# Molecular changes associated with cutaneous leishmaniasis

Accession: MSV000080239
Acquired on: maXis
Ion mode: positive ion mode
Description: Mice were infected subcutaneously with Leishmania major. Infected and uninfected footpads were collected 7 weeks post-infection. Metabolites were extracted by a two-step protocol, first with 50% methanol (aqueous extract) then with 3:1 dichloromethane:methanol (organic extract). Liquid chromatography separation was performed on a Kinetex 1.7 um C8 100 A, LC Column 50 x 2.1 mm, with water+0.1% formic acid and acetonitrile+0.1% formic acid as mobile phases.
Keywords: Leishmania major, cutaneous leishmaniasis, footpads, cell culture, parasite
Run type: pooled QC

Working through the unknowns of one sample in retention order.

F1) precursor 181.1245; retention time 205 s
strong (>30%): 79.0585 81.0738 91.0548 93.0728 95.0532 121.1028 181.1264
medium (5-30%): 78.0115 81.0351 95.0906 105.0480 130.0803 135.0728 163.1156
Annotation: Mass differences fit C2H4O2 to 121.1028. Low-mass fragments fit 91.0548 C7H7+. No confident formula. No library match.

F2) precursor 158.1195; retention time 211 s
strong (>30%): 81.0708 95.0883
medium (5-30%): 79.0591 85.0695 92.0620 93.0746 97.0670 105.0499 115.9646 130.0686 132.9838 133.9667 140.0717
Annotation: Low-mass fragments fit 81.0708 C6H9+. No confident formula. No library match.

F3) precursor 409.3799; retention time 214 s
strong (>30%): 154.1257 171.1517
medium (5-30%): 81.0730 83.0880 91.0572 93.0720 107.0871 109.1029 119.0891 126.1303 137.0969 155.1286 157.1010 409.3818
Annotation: Low-mass fragments fit 157.1010 C12H13+. No confident formula. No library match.

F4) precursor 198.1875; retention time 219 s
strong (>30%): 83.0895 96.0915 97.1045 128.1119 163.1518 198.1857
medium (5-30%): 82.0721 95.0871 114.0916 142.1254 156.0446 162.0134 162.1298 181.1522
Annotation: Mass differences fit H2O + NH3 to 163.1518, C4H8 to 142.1254. No confident formula. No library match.

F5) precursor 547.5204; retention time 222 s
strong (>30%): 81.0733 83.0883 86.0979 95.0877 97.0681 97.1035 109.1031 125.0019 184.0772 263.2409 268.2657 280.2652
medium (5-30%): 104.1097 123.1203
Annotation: No confident formula. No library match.

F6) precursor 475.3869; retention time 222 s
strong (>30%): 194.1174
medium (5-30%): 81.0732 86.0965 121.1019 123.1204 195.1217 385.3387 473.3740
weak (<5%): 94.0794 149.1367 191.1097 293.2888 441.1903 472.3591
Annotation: Low-mass fragments fit 121.1019 C9H13+, 86.0965 C5H12N+. No confident formula. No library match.

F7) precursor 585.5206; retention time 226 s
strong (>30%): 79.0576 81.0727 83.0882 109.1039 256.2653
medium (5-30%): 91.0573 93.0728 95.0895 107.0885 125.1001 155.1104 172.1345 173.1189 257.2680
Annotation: Low-mass fragments fit 172.1345 C9H18NO2+. No confident formula. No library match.

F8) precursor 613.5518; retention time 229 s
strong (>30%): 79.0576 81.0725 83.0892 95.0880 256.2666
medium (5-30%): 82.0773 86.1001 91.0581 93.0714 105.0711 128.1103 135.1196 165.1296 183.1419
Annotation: Low-mass fragments fit 105.0711 C8H9+. No confident formula. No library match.

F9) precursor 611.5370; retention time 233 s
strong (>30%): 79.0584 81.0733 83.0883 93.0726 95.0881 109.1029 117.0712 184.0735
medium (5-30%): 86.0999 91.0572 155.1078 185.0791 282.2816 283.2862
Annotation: Low-mass fragments fit 155.1078 C9H15O2+, 117.0712 C9H9+. No confident formula. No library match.

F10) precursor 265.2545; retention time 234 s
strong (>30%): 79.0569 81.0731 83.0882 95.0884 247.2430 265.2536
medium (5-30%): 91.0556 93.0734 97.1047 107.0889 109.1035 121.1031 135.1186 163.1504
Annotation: The ion is C18H33O+. Some main peaks are unassigned, so the spectrum may be mixed.

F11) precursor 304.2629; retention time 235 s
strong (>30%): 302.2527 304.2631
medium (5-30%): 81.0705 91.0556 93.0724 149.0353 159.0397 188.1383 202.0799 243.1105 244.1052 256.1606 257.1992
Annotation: Ion formula probably C18H35NNaO+. This ion alone may not settle the call.

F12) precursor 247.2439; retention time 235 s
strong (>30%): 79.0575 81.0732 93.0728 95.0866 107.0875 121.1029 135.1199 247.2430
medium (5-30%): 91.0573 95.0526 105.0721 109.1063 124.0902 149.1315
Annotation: Ion formula probably C18H31+. Possibly formed in the source. Some main peaks are unassigned, so the spectrum may be mixed.

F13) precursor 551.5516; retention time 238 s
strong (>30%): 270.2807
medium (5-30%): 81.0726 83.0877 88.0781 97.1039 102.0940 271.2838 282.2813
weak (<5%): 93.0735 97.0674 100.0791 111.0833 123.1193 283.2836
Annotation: Ion formula probably C35H71N2O2+. A better scan would help confirm this.
Fragment ions: 282.2813 C18H36NO+ | 270.2807 C17H36NO+

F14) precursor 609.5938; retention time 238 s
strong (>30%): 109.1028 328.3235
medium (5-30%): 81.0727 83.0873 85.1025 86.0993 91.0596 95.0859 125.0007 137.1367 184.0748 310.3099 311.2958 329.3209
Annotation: Low-mass fragments fit 95.0859 C7H11+, 85.1025 C6H13+. No confident formula. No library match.

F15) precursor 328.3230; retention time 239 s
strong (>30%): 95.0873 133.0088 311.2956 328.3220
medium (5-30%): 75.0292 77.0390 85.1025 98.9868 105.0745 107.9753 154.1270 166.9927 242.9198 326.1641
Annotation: Mass differences fit NH3 to 311.2956. Low-mass fragments fit 85.1025 C6H13+, 77.0390 C6H5+. No confident formula. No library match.

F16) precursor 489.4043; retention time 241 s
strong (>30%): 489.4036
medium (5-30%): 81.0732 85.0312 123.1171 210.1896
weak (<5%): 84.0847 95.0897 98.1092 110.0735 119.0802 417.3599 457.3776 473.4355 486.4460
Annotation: Mass differences fit CH4O to 457.3776. Low-mass fragments fit 123.1171 C9H15+. No confident formula. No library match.

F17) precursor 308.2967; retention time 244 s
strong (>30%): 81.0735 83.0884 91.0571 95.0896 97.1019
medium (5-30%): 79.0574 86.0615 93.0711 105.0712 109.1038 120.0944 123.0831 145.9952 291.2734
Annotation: Ion formula probably C20H38NO+. A better scan would help confirm this. Some main peaks are unassigned, so the spectrum may be mixed.

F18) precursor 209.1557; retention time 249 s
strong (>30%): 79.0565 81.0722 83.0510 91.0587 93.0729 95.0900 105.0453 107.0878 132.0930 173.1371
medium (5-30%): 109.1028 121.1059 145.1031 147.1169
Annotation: No confident formula. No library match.

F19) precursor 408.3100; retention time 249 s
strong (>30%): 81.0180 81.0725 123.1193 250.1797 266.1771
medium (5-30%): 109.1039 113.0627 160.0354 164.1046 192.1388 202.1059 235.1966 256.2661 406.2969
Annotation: Ion formula probably C24H42NO4+. Some main peaks are unassigned, so the spectrum may be mixed.

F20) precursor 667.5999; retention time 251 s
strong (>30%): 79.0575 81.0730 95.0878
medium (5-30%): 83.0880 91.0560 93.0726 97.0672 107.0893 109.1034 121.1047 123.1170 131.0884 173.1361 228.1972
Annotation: Low-mass fragments fit 123.1170 C9H15+. No confident formula. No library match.

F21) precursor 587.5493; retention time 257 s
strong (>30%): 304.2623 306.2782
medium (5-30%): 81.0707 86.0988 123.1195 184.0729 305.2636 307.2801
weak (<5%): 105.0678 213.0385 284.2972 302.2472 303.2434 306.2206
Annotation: Low-mass fragments fit 81.0707 C6H9+. Ranked ion formulas (unconfirmed): C38H71N2O2+ 0.27. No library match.

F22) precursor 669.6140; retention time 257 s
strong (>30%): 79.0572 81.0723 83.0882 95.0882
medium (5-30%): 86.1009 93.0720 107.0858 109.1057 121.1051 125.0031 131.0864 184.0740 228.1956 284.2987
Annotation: Low-mass fragments fit 131.0864 C10H11+, 107.0858 C8H11+. No confident formula. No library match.

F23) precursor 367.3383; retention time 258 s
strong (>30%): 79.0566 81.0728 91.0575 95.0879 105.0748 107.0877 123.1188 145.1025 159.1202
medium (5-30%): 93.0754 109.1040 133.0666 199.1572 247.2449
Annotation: Low-mass fragments fit 145.1025 C11H13+. No confident formula. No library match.

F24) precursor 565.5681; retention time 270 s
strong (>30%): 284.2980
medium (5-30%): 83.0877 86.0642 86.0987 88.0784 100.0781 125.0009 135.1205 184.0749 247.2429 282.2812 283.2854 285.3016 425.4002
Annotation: No confident formula. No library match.

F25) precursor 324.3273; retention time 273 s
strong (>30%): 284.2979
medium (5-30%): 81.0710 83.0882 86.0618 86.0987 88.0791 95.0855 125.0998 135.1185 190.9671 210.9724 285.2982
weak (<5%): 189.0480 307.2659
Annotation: Low-mass fragments fit 95.0855 C7H11+, 81.0710 C6H9+. No confident formula. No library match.

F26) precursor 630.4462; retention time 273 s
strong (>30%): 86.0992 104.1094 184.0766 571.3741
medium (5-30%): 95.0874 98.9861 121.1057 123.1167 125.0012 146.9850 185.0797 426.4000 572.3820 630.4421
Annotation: Ion formula probably C32H66NNaO7P+.

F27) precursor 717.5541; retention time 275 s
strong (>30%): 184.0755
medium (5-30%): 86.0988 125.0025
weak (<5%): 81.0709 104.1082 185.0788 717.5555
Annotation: C39H78N2O7P+; most likely C39H77N2O7P as [M+H]+. No structure assigned.
Fragment ions: 717.5555 C39H78N2O7P+ (precursor) | 184.0755 C12H10NO+

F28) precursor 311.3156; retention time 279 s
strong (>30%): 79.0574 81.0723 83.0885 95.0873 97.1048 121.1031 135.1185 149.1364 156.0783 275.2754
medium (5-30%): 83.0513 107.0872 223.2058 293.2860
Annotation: No confident formula. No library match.

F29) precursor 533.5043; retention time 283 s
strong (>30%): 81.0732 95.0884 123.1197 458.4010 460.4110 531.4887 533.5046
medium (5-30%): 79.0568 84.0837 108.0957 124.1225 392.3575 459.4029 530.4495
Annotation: No confident formula. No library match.
